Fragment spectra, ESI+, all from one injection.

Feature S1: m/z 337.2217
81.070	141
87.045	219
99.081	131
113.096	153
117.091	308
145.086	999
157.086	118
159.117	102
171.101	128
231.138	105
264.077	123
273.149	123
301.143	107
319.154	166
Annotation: Best ion formula, uncertain: C16H33O7+. This ion alone may not settle the call. RT = 6.6 min.
Annotated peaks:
171.101 C9H15O3+ loss of C7H18O4
159.117 C12H15+ loss of C4H18O7
157.086 C8H13O3+ loss of C8H20O4
145.086 C7H13O3+ loss of C9H20O4
117.091 C6H13O2+
113.096 C7H13O+
99.081 C6H11O+
87.045 C4H7O2+
81.070 C6H9+

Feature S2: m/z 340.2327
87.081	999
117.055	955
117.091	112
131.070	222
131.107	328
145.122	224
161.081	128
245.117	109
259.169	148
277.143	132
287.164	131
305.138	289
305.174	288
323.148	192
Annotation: Best ion formula, uncertain: C15H34NO7+. This spectrum alone may not be enough to confirm it. RT = 6.7 min.
Annotated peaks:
161.081 C7H13O4+ loss of C8H21NO3
145.122 C8H17O2+ loss of C7H17NO5
131.107 C7H15O2+
131.070 C6H11O3+
117.091 C6H13O2+
117.055 C5H9O3+
87.081 C5H11O+

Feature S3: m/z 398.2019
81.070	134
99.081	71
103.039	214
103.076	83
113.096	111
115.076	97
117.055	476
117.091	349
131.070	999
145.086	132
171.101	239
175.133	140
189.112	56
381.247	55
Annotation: Formula candidates: C16H32NO10+, score 0.87. If right, neutral C16H28O10, [M+NH4]+. Under C16H32NO10+: fragment formulas: 189.112 C9H17O4+, 175.133 C9H19O3+, 171.101 C9H15O3+, 145.086 C7H13O3+, 131.070 C6H11O3+, 117.091 C6H13O2+, 117.055 C5H9O3+, 115.076 C6H11O2+, 113.096 C7H13O+, 103.076 C5H11O2+, 103.039 C4H7O3+, 99.081 C6H11O+, 81.070 C6H9+. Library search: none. RT = 6.7 min

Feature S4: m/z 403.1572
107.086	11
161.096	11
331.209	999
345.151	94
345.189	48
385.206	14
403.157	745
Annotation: The ion is C16H28NaO10+. This ion alone may not settle the call. RT = 6.7 min

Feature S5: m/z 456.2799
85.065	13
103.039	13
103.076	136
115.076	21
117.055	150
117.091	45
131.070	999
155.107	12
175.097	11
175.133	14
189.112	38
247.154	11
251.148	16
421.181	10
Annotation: Ion C20H42NO10+, likely [M+NH4]+ of C20H38O10; structure open. RT = 6.8 min.
Annotated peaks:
131.070 C6H11O3+
117.091 C6H13O2+
117.055 C5H9O3+
103.076 C5H11O2+

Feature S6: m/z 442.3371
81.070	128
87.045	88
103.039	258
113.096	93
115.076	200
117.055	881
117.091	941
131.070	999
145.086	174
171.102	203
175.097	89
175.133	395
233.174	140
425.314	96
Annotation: [M+NH4]+ of C21H44O8; a weak lead is PPG (7), CC(O)COC(C)COC(C)COC(C)COC(C)COC(C)COC(C)CO or something close to it. Class: Organooxygen compounds. RT = 6.8 min.
Ranked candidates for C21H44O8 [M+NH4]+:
PPG (7), CC(O)COC(C)COC(C)COC(C)COC(C)COC(C)COC(C)CO 40%
OCCCOCCCOCCCOCCCOCCCOCCCOCCCO 16%
other 44%
Annotated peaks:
233.174 C12H25O4+
175.133 C9H19O3+
175.097 C8H15O4+
171.102 C9H15O3+
145.086 C7H13O3+
131.070 C6H11O3+
117.091 C6H13O2+
117.055 C5H9O3+
115.076 C6H11O2+
113.096 C7H13O+
103.039 C4H7O3+
87.045 C4H7O2+
81.070 C6H9+

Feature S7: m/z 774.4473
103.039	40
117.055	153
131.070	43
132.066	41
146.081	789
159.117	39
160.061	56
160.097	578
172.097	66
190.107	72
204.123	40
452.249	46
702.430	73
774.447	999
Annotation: Small ions: 172.097 C8H14NO3+, 160.097 C7H14NO3+, 160.061 C6H10NO4+, 146.081 C6H12NO3+, 132.066 C5H10NO3+, 131.070 C6H11O3+, 117.055 C5H9O3+, 103.039 C4H7O3+. No confident formula. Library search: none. RT = 6.9 min

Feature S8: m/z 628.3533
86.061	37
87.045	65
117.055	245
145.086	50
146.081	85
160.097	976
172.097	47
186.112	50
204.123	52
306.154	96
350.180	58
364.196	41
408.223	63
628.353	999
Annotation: Formula candidates: C28H54NO14+, score 0.62; C32H56NO7P2+, score 0.36. If right, neutral C28H53NO14, [M+H]+. Under C28H54NO14+: assigned ions: 408.223 C18H34NO9+, 364.196 C16H30NO8+, 350.180 C15H28NO8+, 306.154 C13H24NO7+, 204.123 C9H18NO4+, 186.112 C9H16NO3+, 172.097 C8H14NO3+, 160.097 C7H14NO3+, 146.081 C6H12NO3+, 145.086 C7H13O3+, 117.055 C5H9O3+, 87.045 C4H7O2+. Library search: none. RT = 6.9 min

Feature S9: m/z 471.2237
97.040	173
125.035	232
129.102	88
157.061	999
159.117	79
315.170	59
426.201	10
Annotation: Small ions: 159.117 C12H15+, 157.061 C6H9N2O3+, 129.102 C6H13N2O+, 125.035 C5H5N2O2+, 97.040 C4H5N2O+. Formula candidates: C24H31N4O6+, score 0.43. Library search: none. RT = 6.9 min

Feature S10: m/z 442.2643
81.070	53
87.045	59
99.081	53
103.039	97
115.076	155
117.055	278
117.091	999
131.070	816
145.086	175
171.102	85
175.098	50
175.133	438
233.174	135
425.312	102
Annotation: Ion C19H40NO10+, likely [M+NH4]+ of C19H36O10; structure open. A better scan would help confirm this. RT = 6.9 min.
Annotated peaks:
233.174 C12H25O4+
175.133 C9H19O3+
175.098 C8H15O4+
171.102 C9H15O3+
145.086 C7H13O3+
131.070 C6H11O3+
117.091 C6H13O2+
117.055 C5H9O3+
115.076 C6H11O2+
103.039 C4H7O3+
99.081 C6H11O+
87.045 C4H7O2+
81.070 C6H9+

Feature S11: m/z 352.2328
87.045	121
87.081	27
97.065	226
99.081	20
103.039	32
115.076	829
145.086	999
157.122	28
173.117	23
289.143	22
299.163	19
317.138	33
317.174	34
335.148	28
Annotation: Ion C16H34NO7+, likely [M+NH4]+ of C16H30O7; structure open. RT = 6.9 min.
Annotated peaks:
145.086 C7H13O3+
115.076 C6H11O2+
97.065 C6H9O+
87.045 C4H7O2+

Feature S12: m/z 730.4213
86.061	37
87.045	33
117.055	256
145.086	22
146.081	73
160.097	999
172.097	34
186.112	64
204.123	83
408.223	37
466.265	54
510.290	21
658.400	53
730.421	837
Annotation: Formula candidates: C33H64NO16+, score 0.73. Under C33H64NO16+: main product ions: 658.400 C30H60NO14+, 466.265 C21H40NO10+, 204.123 C9H18NO4+, 186.112 C9H16NO3+, 160.097 C7H14NO3+, 117.055 C5H9O3+. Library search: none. RT = 7.0 min

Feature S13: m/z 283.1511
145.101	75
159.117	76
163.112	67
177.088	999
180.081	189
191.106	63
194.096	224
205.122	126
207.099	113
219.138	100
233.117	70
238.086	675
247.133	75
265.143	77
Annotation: Small ions: 159.117 C12H15+, 145.101 C11H13+. No confident formula. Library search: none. RT = 7.0 min

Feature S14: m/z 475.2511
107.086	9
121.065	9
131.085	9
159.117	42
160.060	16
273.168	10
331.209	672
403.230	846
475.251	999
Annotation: Ion C21H40NaO10+, likely [M+Na]+ of C21H40O10; structure open. Class: Carboxylic acids and derivatives. RT = 7.0 min.
Annotated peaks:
475.251 C21H40NaO10+ precursor
403.230 C18H36NaO8+ loss of C3H4O2
331.209 C15H32NaO6+ loss of C6H8O4
159.117 C12H15+

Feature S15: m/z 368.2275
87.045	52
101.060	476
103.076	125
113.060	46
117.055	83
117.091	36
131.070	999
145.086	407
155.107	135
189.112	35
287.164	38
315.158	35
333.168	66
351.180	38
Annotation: Best ion formula, uncertain: C16H34NO8+. RT = 7.1 min.
Annotated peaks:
155.107 C9H15O2+
145.086 C7H13O3+
131.070 C6H11O3+
117.055 C5H9O3+
113.060 C6H9O2+
103.076 C5H11O2+
101.060 C5H9O2+
87.045 C4H7O2+

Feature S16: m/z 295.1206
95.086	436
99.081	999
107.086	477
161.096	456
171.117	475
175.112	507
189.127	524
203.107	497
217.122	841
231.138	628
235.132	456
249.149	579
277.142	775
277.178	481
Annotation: Small ions: 171.117 C13H15+, 107.086 C8H11+, 99.081 C6H11O+, 95.086 C7H11+. No confident formula. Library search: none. RT = 7.1 min

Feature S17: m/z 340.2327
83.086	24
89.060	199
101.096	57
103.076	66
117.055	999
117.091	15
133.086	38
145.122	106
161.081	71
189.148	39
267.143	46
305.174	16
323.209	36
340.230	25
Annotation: [M+NH4]+ of C15H30O7, probably CCCCOCCOCCOCCOCCOCC(=O)OC. Class: Carboxylic acids and derivatives. RT = 7.1 min.
Ranked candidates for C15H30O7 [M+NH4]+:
CCCCOCCOCCOCCOCCOCC(=O)OC 73%
other 27%
Annotated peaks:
340.230 C15H34NO7+ precursor
267.143 C11H23O7+ loss of C4H11N
161.081 C7H13O4+ loss of C8H21NO3
145.122 C8H17O2+ loss of C7H17NO5
117.055 C5H9O3+
103.076 C5H11O2+
101.096 C6H13O+
89.060 C4H9O2+

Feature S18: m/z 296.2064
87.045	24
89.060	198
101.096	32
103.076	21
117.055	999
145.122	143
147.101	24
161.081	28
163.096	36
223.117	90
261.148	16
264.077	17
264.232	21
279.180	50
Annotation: [M+NH4]+ of C13H26O6; best candidate, uncertain: methyl 2-[2-[2-(2-butoxyethoxy)ethoxy]ethoxy]acetate, CCCCOCCOCCOCCOCC(=O)OC. RT = 7.1 min.
Ranked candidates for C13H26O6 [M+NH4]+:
methyl 2-[2-[2-(2-butoxyethoxy)ethoxy]ethoxy]acetate, CCCCOCCOCCOCCOCC(=O)OC 66%
other 34%
Annotated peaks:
279.180 C13H27O6+ loss of NH3
223.117 C9H19O6+ loss of C4H11N
145.122 C8H17O2+ loss of C5H13NO4
117.055 C5H9O3+ loss of C8H21NO3
89.060 C4H9O2+

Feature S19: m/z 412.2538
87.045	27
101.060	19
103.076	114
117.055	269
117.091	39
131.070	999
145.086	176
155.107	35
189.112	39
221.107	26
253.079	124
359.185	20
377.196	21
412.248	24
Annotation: Ion C18H38NO9+, likely [M+NH4]+ of C18H34O9; structure open. RT = 7.2 min.
Annotated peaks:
145.086 C7H13O3+
131.070 C6H11O3+
117.055 C5H9O3+
103.076 C5H11O2+

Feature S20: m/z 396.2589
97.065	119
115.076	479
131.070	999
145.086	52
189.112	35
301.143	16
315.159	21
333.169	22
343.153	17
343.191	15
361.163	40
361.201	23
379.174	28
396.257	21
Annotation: Best ion formula, uncertain: C18H38NO8+. RT = 7.2 min.
Annotated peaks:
396.257 C18H38NO8+ precursor
145.086 C7H13O3+
131.070 C6H11O3+
115.076 C6H11O2+
97.065 C6H9O+

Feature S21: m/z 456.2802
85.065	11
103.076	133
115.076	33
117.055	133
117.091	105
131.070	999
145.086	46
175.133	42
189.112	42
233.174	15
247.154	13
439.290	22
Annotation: Ion C20H42NO10+, likely [M+NH4]+ of C20H38O10; structure open. RT = 7.2 min.
Annotated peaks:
189.112 C9H17O4+
175.133 C9H19O3+
145.086 C7H13O3+
131.070 C6H11O3+
117.091 C6H13O2+
117.055 C5H9O3+
103.076 C5H11O2+

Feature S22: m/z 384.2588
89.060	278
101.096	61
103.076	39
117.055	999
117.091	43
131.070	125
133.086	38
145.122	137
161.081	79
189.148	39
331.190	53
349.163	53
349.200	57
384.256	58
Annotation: [M+NH4]+ of C17H34O8; best candidate, uncertain: CCCCOCCOCCOCCOCCOCCOCC(=O)OC. Class: Carboxylic acids and derivatives. RT = 7.3 min.
Ranked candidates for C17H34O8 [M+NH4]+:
CCCCOCCOCCOCCOCCOCCOCC(=O)OC 53%
other 47%
Annotated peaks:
384.256 C17H38NO8+ precursor
161.081 C7H13O4+
145.122 C8H17O2+
131.070 C6H11O3+
117.091 C6H13O2+
117.055 C5H9O3+
101.096 C6H13O+
89.060 C4H9O2+

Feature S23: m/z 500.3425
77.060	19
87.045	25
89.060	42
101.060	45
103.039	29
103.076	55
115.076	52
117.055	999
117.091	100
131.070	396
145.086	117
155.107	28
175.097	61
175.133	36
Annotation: Ion C23H50NO10+, likely [M+NH4]+ of C23H46O10; structure open. RT = 7.3 min.
Ranked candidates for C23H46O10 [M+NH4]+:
CC(O)COC(C)COC(C)COC(C)COC(C)COC(C)COC(C)COCC(=O)O (in silico) 12%
CC(CO)OCC(C)OCC(C)OCC(C)OCC(C)OCC(C)OCC(C)OCC(=O)O (in silico) 4%
CC(O)COC(C)COC(C)COC(C)COC(C)COC(C)COC(C)COC(=O)CO (in silico) 3%
other 81%
Annotated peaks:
175.097 C8H15O4+
145.086 C7H13O3+
131.070 C6H11O3+
117.091 C6H13O2+
117.055 C5H9O3+
115.076 C6H11O2+
103.076 C5H11O2+
101.060 C5H9O2+
89.060 C4H9O2+

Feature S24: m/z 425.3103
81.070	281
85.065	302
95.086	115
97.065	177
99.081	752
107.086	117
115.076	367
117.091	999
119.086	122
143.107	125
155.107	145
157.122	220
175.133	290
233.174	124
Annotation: [M+H]+ of C21H44O8; probably PPG (7), CC(O)COC(C)COC(C)COC(C)COC(C)COC(C)COC(C)CO or a near isomer. Class: Organooxygen compounds. RT = 7.3 min.
Ranked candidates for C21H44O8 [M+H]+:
PPG (7), CC(O)COC(C)COC(C)COC(C)COC(C)COC(C)COC(C)CO 29%
CC(O)COCC(C)OCC(C)OCC(C)OCC(C)OCC(C)OCC(C)O 5%
OCCCOCCCOCCCOCCCOCCCOCCCOCCCO 4%
other 62%
Annotated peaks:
233.174 C12H25O4+ loss of C9H20O4
175.133 C9H19O3+
157.122 C9H17O2+
155.107 C9H15O2+
143.107 C8H15O2+
119.086 C9H11+
117.091 C6H13O2+
115.076 C6H11O2+
107.086 C8H11+
99.081 C6H11O+
97.065 C6H9O+
95.086 C7H11+
85.065 C5H9O+
81.070 C6H9+

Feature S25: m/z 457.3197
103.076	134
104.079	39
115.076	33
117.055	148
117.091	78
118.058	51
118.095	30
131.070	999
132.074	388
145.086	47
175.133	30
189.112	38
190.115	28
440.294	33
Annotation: Ion C21H46NO9+, likely [M+NH4]+ of C21H42O9; structure open. What was isolated is the M+1 isotope of that ion. RT = 7.3 min

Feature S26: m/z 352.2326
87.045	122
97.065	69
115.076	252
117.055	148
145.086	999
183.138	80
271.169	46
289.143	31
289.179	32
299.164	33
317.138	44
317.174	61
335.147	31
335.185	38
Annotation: Ion C16H34NO7+, likely [M+NH4]+ of C16H30O7; structure open. RT = 7.3 min.
Annotated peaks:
183.138 C11H19O2+ loss of C5H15NO5
145.086 C7H13O3+
117.055 C5H9O3+
115.076 C6H11O2+
97.065 C6H9O+
87.045 C4H7O2+

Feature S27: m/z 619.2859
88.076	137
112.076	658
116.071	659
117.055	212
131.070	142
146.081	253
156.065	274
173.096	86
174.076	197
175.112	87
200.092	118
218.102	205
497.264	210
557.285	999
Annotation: Formula candidates: C31H43N2O11+, score 0.65. If right, neutral C31H42N2O11, [M+H]+. Under C31H43N2O11+: peaks explained: 557.285 C30H41N2O8+, 497.264 C28H37N2O6+, 218.102 C9H16NO5+, 200.092 C9H14NO4+, 175.112 C12H15O+, 174.076 C7H12NO4+, 173.096 C12H13O+, 156.065 C7H10NO3+, 146.081 C6H12NO3+, 131.070 C6H11O3+, 117.055 C5H9O3+, 116.071 C5H10NO2+, 112.076 C6H10NO+, 88.076 C4H10NO+. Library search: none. RT = 7.3 min

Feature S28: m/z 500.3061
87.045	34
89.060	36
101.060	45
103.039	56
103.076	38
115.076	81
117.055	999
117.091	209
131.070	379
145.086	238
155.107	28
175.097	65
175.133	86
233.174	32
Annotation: Best ion formula, uncertain: C22H46NO11+. RT = 7.3 min.
Annotated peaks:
175.133 C9H19O3+
175.097 C8H15O4+
145.086 C7H13O3+
131.070 C6H11O3+
117.091 C6H13O2+
117.055 C5H9O3+
115.076 C6H11O2+
103.039 C4H7O3+
101.060 C5H9O2+

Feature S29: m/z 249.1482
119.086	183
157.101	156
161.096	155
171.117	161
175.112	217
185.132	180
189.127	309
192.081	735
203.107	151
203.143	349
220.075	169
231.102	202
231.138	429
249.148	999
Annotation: Ion C15H21O3+, likely [M+H]+ of C15H20O3; structure open. RT = 7.4 min.
Annotated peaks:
249.148 C15H21O3+ precursor
231.138 C15H19O2+ loss of H2O
203.143 C14H19O+ loss of CH2O2
203.107 C13H15O2+ loss of C2H6O
189.127 C13H17O+ loss of C2H4O2
185.132 C14H17+ loss of CH2O2 + H2O
175.112 C12H15O+ loss of C3H6O2
171.117 C13H15+ loss of C2H6O3
161.096 C11H13O+ loss of C4H8O2
157.101 C12H13+ loss of C3H8O3
119.086 C9H11+ loss of C6H10O3

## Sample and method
Source given for the study: environmental samples
MS platform: Q Exactive
Preparation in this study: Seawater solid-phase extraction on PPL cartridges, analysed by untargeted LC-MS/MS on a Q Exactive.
Extract: PPL solid-phase extraction
Material: coastal sea water DOM
Project: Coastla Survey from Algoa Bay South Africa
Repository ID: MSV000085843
